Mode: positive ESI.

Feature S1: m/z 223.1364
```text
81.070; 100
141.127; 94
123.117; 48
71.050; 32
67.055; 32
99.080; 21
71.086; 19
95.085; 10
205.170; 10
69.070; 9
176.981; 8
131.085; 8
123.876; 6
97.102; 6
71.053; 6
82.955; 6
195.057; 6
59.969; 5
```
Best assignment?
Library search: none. Formula candidates: C10H23O3S+ (62% of fragment height). Top candidate: [M+H]+ of C10H22O3S. Assuming C10H23O3S+: main product ions: 141.127 C9H17O+, 123.117 C9H15+, 99.080 C6H11O+, 97.102 C7H13+, 95.085 C7H11+, 81.070 C6H9+, 71.086 C5H11+, 71.050 C4H7O+, 69.070 C5H9+, 67.055 C5H7+. Elutes at 2.9 min.

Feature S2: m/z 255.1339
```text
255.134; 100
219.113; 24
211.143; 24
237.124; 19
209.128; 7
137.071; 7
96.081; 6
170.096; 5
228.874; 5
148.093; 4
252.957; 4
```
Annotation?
Likely formula C12H18N2O4 ([M+H]+, ion C12H19N2O4+). Confidence 0.85. Elutes at 0.6 min.
Peaks:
  96.081 C6H10N+
  137.071 C7H9N2O+
  209.128 C11H17N2O2+
  211.143 C11H19N2O2+
  219.113 C12H15N2O2+
  237.124 C12H17N2O3+
  255.134 C12H19N2O4+ (precursor)
Chance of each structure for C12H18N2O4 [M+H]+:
  pyrraline, NC(CCCCn1c(C=O)ccc1CO)C(=O)O: 9%
  CC(C)Cc1ncc(C(C)CC(=O)O)n(O)c1=O (in silico): 7%
  O=C(O)C1C=CCNC1C1NCCCC1C(=O)O: 6%
  CC(O)C1C(=O)N2C(C(=O)O)=C(CCCN)CC12: 4%
  something else: 74%

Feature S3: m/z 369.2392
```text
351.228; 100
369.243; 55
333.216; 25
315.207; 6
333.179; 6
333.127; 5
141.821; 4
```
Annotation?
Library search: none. Formula candidates: C19H33N2O5+ (52% of fragment height). Precursor loses H2O to 351.228. Elutes at 3.2 min.

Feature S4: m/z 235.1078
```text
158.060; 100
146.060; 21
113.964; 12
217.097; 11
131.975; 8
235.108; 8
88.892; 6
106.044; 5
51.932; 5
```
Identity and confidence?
Tentatively Bacilsubteramide A, CC(=O)NCCC1(O)C(=O)Nc2ccccc21 (C12H14N2O3, [M+H]+). Confidence 0.64. Elutes at 0.8 min.
Peaks:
  146.060 C9H8NO+
  158.060 C10H8NO+
  217.097 C12H13N2O2+
  235.108 C12H15N2O3+ (precursor)
Chance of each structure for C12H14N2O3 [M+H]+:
  Bacilsubteramide A, CC(=O)NCCC1(O)C(=O)Nc2ccccc21: 64%
  something else: 36%

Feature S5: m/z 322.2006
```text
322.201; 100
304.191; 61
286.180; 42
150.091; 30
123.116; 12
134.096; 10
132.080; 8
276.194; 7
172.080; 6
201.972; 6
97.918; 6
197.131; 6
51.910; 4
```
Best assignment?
Ion formula probably C18H28NO4+. Confidence 0.55. Elutes at 2.9 min.
Peaks:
  123.116 C9H15+
  132.080 C9H10N+
  134.096 C9H12N+
  150.091 C9H12NO+
  286.180 C18H24NO2+
  304.191 C18H26NO3+
  322.201 C18H28NO4+ (precursor)

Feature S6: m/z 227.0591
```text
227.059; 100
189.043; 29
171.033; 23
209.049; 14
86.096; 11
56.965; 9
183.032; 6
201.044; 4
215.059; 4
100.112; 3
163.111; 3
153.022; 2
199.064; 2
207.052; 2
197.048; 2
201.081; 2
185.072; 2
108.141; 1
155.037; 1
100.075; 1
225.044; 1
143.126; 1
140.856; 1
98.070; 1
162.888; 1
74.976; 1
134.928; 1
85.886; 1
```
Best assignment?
Likely metal adduct ion. Confidence 0.97. Elutes at 3.3 min.

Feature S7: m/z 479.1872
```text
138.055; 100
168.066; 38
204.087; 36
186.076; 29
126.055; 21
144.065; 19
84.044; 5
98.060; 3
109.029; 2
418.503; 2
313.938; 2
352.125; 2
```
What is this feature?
[M+H-H2O]+ of C19H32N2O13; probably (NAG)(NAM)-None, CC(=O)NC1C(OC2C(CO)OC(O)C(NC(C)=O)C2OC(C)C(=O)O)OC(CO)C(O)C1O or a near isomer. Likely class: Organooxygen compounds. Confidence 0.82. Elutes at 0.5 min.
Peaks:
  84.044 C4H6NO+
  126.055 C6H8NO2+
  138.055 C7H8NO2+
  144.065 C6H10NO3+
  168.066 C8H10NO3+
  186.076 C8H12NO4+
  204.087 C8H14NO5+
Chance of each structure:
  (NAG)(NAM)-None, CC(=O)NC1C(OC2C(CO)OC(O)C(NC(C)=O)C2OC(C)C(=O)O)OC(CO)C(O)C1O as [M+H-H2O]+: 48%
  (NAG)(anNAM)-None, CC(=O)NC1C(OC2C3COC(O3)C(NC(C)=O)C2OC(C)C(=O)O)OC(CO)C(O)C1O as [M+H]+: 7%
  beta-MurNAc-(1->4)-GlcpNAc, CC(=O)NC1C(O)OC(CO)C(OC2OC(CO)C(O)C(OC(C)C(=O)O)C2NC(C)=O)C1O as [M+H-H2O]+: 7%
  CC(=O)NC1C(OC(=O)C(C)OC2C(O)C(CO)OC(O)C2NC(C)=O)OC(CO)C(O)C1O as [M+H-H2O]+: 3%
  something else: 35%

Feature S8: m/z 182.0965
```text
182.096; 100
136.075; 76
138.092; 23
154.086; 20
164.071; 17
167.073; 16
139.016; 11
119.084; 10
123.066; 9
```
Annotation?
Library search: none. No formula scored well. Elutes at 0.9 min.

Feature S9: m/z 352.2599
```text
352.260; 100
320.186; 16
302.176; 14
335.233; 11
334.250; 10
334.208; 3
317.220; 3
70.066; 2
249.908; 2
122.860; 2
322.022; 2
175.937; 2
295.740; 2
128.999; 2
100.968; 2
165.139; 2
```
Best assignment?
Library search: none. No formula scored well. Precursor loses NH3 to 335.233, H2O to 334.250. Fragments with one fitting formula: 165.139 C10H17N2+, 70.066 C4H8N+. Elutes at 3.3 min.

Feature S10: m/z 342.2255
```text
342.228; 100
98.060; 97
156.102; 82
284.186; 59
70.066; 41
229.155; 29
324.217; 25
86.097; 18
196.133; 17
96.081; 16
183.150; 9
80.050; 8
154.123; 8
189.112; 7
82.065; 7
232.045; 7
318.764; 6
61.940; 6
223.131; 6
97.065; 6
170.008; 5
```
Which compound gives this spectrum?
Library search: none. Formula candidates: C16H33NNaO5+ (64% of fragment height). Fragments with one fitting formula: 98.060 C5H8NO+, 97.065 C6H9O+, 96.081 C6H10N+, 86.097 C5H12N+, 82.065 C5H8N+, 80.050 C5H6N+, 70.066 C4H8N+. Commonly read as 86.097 (leucine or isoleucine immonium), 70.066 (proline immonium), though other structures fit. Elutes at 2.9 min.

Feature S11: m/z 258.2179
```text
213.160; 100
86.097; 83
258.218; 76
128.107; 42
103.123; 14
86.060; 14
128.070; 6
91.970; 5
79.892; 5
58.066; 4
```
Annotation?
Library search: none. Formula candidates: C13H28N3O2+ (85% of fragment height). Top candidate: [M+H]+ of C13H27N3O2. Assuming C13H28N3O2+: assigned ions: 213.160 C11H21N2O2+, 128.107 C7H14NO+, 128.070 C6H10NO2+, 103.123 C5H15N2+, 86.097 C5H12N+, 86.060 C4H8NO+, 58.066 C3H8N+. Precursor loses C2H7N to 213.160. Elutes at 1.1 min.

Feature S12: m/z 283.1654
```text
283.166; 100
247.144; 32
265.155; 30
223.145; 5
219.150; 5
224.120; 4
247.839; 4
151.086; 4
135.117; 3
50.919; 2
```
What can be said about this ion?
Likely formula C14H22N2O4 ([M+H]+, ion C14H23N2O4+). Confidence 0.82. Elutes at 2.3 min.
Peaks:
  135.117 C10H15+
  151.086 C8H11N2O+
  219.150 C13H19N2O+
  223.145 C12H19N2O2+
  247.144 C14H19N2O2+
  265.155 C14H21N2O3+
  283.166 C14H23N2O4+ (precursor)

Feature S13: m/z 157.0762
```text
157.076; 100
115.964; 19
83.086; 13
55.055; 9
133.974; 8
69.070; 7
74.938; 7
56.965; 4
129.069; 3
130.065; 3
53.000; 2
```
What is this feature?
The ion is C10H9N2+. May be an in-source fragment. Elutes at 2.7 min.

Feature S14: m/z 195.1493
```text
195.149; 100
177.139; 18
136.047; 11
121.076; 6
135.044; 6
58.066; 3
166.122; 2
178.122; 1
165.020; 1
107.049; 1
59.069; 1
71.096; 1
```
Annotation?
Ion formula probably C11H19N2O+. Confidence 0.90. Elutes at 2.5 min.
Peaks:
  58.066 C3H8N+
  107.049 C7H7O+
  121.076 C7H9N2+
  166.122 C10H16NO+
  177.139 C11H17N2+
  178.122 C11H16NO+
  195.149 C11H19N2O+ (precursor)

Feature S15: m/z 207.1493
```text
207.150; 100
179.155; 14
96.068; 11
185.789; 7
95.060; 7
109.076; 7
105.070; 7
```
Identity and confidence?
Likely formula C12H18N2O ([M+H]+, ion C12H19N2O+). Confidence 0.85. Elutes at 2.5 min.
Peaks:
  95.060 C5H7N2+
  105.070 C8H9+
  109.076 C6H9N2+
  179.155 C11H19N2+
  207.150 C12H19N2O+ (precursor)

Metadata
Source given for the study: environmental samples
Acquired on: Q Exactive
Study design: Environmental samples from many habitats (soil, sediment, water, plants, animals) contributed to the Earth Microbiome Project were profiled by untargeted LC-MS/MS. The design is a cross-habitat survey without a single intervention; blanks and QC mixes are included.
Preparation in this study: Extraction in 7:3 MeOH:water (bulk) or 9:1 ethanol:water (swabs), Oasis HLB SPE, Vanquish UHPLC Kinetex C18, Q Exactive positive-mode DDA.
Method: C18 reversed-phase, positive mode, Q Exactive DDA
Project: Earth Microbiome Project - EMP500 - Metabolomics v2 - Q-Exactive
